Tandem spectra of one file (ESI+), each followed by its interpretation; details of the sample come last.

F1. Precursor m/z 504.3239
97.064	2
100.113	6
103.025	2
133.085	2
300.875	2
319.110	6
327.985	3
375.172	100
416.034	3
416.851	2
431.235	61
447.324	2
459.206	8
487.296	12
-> Ion formula probably C29H47NO4P+. Retention 10.1 min.
Ranked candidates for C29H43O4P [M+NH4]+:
CC(C)(C)c1cc2c(c(C(C)(C)C)c1)OP(=O)(O)Oc1c(cc(C(C)(C)C)cc1C(C)(C)C)C2 (0.46)
something else (0.54)
Assigned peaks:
487.296 C29H44O4P+
431.235 C25H36O4P+
375.172 C21H28O4P+
319.110 C17H20O4P+

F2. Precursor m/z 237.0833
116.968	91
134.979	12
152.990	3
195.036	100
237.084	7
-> Likely calcium adduct ion: CaC8H21O3S+. Retention 10.2 min.

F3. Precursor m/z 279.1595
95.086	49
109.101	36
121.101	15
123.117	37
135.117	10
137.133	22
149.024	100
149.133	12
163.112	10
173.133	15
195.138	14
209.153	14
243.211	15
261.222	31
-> Likely formula C16H22O4 ([M+H]+, ion C16H23O4+). Retention 10.3 min.
Ranked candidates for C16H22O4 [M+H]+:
Dibutyl phthalate, CCCCOC(=O)c1ccccc1C(=O)OCCCC (0.30)
Diisobutyl phthalate, CC(C)COC(=O)c1ccccc1C(=O)OCC(C)C (0.10)
MEHP, CCCCC(CC)COC(=O)c1ccccc1C(=O)O (0.04)
something else (0.56)
Assigned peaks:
209.153 C13H21O2+
195.138 C12H19O2+
173.133 C13H17+
163.112 C11H15O+
149.133 C11H17+
149.024 C8H5O3+
137.133 C10H17+
135.117 C10H15+
123.117 C9H15+
121.101 C9H13+
109.101 C8H13+
95.086 C7H11+

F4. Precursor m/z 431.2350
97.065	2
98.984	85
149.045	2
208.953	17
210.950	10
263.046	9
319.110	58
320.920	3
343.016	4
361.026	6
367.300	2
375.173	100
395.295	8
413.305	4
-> Mass differences fit C4H8 to 375.173. Candidate ion formulas, none certain: C25H36O4P+ (score 0.17, explains 53%). Retention 10.4 min.

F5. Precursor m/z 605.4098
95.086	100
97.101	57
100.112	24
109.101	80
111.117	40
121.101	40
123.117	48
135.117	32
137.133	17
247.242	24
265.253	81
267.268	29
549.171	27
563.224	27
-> Fragments with one fitting formula: 137.133 C10H17+, 135.117 C10H15+, 123.117 C9H15+, 121.101 C9H13+, 111.117 C8H15+, 109.101 C8H13+, 100.112 C6H14N+, 97.101 C7H13+, 95.086 C7H11+. Retention 10.6 min.

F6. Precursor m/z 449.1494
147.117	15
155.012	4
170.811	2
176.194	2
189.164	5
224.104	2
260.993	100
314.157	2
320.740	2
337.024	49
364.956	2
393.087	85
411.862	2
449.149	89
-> Mass differences fit C4H8 to 393.087. Fragments with one fitting formula: 147.117 C11H15+. Candidate ion formulas, none certain: C20H25N4O6S+ (score 0.33, explains 79%). Retention 10.6 min.

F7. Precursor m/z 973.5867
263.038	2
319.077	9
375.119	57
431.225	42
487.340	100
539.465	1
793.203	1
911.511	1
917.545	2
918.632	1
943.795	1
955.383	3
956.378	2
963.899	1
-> Ion formula probably C58H87O8P2+. Another ion of the same compound would help confirm this. Retention 10.7 min.

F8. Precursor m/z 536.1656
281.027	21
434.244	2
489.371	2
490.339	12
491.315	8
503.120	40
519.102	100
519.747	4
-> Reads as siloxane background ion. This scan alone may not settle the call. Retention 11.2 min.

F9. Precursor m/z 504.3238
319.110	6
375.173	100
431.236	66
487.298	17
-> Ion formula probably C29H47NO4P+. Retention 11.2 min.
Ranked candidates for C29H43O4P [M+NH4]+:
CC(C)(C)c1cc2c(c(C(C)(C)C)c1)OP(=O)(O)Oc1c(cc(C(C)(C)C)cc1C(C)(C)C)C2 (0.46)
something else (0.54)
Assigned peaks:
487.298 C29H44O4P+
431.236 C25H36O4P+
375.173 C21H28O4P+
319.110 C17H20O4P+

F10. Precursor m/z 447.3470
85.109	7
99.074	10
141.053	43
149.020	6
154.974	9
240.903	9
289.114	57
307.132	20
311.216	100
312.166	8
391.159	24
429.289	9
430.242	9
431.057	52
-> Ion formula probably C28H47O4+. Much of the strong signal is not assigned to this ion. Retention 11.3 min.

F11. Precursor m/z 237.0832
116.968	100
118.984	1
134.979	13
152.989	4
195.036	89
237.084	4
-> Likely calcium adduct ion: CaC8H21O3S+. Retention 11.4 min.

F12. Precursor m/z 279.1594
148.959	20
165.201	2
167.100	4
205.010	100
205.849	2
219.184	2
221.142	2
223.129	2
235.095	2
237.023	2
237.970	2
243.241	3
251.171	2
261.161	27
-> Ion formula C16H23O4+; adduct and structure open. This scan alone may not settle the call. Much of the strong signal is not assigned to this ion. Retention 11.4 min.

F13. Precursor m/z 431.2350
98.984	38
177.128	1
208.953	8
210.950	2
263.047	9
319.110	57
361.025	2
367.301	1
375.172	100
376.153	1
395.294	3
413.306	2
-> Mass differences fit C4H8 to 375.172. Candidate ion formulas, none certain: C25H36O4P+ (score 0.32, explains 71%). Retention 11.4 min.

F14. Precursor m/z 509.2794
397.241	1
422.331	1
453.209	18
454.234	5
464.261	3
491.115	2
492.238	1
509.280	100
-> Ion formula probably C29H43NaO4P+. Another ion of the same compound would help confirm this. Retention 11.5 min.

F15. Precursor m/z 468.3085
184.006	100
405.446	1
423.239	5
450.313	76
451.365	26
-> Ion formula probably C22H47NO7P+. Much of the strong signal is not assigned to this ion. Retention 11.8 min.

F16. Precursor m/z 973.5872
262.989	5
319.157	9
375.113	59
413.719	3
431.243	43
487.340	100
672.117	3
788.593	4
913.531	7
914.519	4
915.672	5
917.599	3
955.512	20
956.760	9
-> Ion formula probably C58H87O8P2+. Another ion of the same compound would help confirm this. Retention 11.8 min.

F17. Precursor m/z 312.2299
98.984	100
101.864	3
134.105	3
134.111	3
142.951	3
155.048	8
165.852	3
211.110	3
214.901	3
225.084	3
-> Likely formula C14H31O4P ([M+NH4]+, ion C14H35NO4P+). Retention 12.0 min.
Ranked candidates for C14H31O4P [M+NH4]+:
dibutyl hexyl phosphate, CCCCCCOP(=O)(OCCCC)OCCCC (0.11)
butyl ethyl octyl phosphate, CCCCCCCCOP(=O)(OCC)OCCCC (0.04)
something else (0.85)
Assigned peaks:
155.048 C4H12O4P+
98.984 H4O4P+

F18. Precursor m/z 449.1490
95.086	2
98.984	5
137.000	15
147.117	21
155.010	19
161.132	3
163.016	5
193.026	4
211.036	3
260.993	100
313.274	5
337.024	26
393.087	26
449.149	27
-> Mass differences fit C4H8 to 393.087. Fragments with one fitting formula: 147.117 C11H15+. Candidate ion formulas, none certain: C19H31O8P2+ (score 0.18, explains 96%). Retention 12.0 min.

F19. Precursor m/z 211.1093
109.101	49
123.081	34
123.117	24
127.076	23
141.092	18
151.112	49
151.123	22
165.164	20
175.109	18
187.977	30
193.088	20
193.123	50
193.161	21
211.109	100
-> Fragments with one fitting formula: 151.123 C9H15N2+, 141.092 C8H13O2+, 127.076 C7H11O2+, 123.117 C9H15+, 123.081 C8H11O+, 109.101 C8H13+. Retention 12.1 min.

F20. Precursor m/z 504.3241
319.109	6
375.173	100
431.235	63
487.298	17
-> Ion formula probably C29H47NO4P+. Retention 12.3 min.
Ranked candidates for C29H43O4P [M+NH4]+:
CC(C)(C)c1cc2c(c(C(C)(C)C)c1)OP(=O)(O)Oc1c(cc(C(C)(C)C)cc1C(C)(C)C)C2 (0.46)
something else (0.54)
Assigned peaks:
487.298 C29H44O4P+
431.235 C25H36O4P+
375.173 C21H28O4P+
319.109 C17H20O4P+

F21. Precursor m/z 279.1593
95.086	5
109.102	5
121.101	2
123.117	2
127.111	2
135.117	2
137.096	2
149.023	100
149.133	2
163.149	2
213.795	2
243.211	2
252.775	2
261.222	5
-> Likely formula C16H22O4 ([M+H]+, ion C16H23O4+). Retention 12.4 min.
Ranked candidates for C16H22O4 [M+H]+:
Dibutyl phthalate, CCCCOC(=O)c1ccccc1C(=O)OCCCC (0.30)
Diisobutyl phthalate, CC(C)COC(=O)c1ccccc1C(=O)OCC(C)C (0.07)
MEHP, CCCCC(CC)COC(=O)c1ccccc1C(=O)O (0.05)
something else (0.58)
Assigned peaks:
149.023 C8H5O3+
109.102 C8H13+
95.086 C7H11+

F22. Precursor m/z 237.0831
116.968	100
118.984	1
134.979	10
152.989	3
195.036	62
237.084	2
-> Likely calcium adduct ion: CaC8H21O3S+. Retention 12.4 min.

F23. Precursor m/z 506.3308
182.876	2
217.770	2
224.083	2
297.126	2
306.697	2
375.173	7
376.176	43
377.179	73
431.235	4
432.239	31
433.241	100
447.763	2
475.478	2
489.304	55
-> Mass differences fit NH3 to 489.304. Retention 12.7 min.

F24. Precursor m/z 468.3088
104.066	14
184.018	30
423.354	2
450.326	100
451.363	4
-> Ion formula C22H47NO7P+; adduct and structure open. This scan alone may not settle the call. Much of the strong signal is not assigned to this ion. Retention 12.8 min.

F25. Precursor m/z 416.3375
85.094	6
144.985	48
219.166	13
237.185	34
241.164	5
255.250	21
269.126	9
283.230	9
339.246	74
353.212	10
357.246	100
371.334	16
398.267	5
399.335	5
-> Ion formula probably C23H46NO5+. This scan alone may not settle the call. Retention 12.9 min.

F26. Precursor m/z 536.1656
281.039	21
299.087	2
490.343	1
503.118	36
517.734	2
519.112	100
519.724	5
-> Reads as siloxane background ion. This scan alone may not settle the call. Retention 13.0 min.

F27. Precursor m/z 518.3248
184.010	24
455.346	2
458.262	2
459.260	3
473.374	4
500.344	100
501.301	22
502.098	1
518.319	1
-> Ion formula C26H49NO7P+; adduct and structure open. This scan alone may not settle the call. Much of the strong signal is not assigned to this ion. Retention 13.0 min.

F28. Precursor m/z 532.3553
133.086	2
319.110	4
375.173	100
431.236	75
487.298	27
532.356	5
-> Mass differences fit C2H7N to 487.298. Candidate ion formulas, none certain: C31H51NO4P+ (score 0.36, explains 100%). Retention 13.1 min.

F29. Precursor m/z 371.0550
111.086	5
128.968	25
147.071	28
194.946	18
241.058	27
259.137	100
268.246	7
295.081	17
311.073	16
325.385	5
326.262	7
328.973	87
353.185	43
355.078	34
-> Reads as metal adduct ion. This scan alone may not settle the call. Retention 13.2 min.

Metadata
Organism or sample type: Mus musculus
Mass spectrometer: LTQ Orbitrap Velos Pro
Time: 2 days
Material: lung
Method: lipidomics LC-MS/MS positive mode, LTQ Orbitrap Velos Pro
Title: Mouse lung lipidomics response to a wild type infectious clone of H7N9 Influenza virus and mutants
Keywords: omics, lipidomics, H7N9
